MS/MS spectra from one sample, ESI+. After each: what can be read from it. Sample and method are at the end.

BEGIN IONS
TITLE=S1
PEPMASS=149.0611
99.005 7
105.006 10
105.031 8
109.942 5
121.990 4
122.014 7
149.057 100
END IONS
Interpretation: Ion formula probably C9H9O2+. A better scan would help confirm this. RT = 111 s

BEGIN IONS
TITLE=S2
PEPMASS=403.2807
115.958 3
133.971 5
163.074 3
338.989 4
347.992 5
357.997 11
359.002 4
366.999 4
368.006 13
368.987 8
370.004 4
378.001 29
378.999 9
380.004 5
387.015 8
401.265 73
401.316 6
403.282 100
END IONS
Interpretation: Ion formula probably C23H40NaO4+. A better scan would help confirm this. RT = 309 s

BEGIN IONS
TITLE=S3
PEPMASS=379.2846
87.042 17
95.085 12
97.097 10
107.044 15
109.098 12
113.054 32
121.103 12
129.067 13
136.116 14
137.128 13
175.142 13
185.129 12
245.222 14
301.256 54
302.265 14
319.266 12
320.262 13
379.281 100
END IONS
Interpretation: Ion formula probably C23H39O4+. Much of the strong signal is not assigned to this ion. RT = 311 s

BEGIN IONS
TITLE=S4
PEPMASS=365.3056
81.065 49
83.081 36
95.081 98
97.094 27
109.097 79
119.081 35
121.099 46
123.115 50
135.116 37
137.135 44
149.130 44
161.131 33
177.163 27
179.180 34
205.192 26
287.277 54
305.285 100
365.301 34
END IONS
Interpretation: Ion formula C23H41O3+; adduct and structure open. RT = 315 s

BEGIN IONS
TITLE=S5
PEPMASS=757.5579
377.267 81 C23H37O4+
378.271 13
403.282 100 C25H39O4+
404.286 27
END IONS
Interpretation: Ion formula probably C39H81O13+. A better scan would help confirm this. RT = 321 s

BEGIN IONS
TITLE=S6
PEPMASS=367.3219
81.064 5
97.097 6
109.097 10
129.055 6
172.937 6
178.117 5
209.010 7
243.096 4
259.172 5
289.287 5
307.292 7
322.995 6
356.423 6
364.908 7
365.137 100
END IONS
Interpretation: Ion formula probably C23H43O3+. Another ion of the same compound would help confirm this. Much of the strong signal is not assigned to this ion. RT = 330 s

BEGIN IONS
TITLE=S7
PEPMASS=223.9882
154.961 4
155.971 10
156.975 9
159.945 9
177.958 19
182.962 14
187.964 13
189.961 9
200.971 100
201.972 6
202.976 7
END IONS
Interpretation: Reads as inorganic or metal-containing ion. A better scan would help confirm this. RT = 448 s

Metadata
Instrument: maXis
Run type: blank
Title: DrugMetabolism
Repository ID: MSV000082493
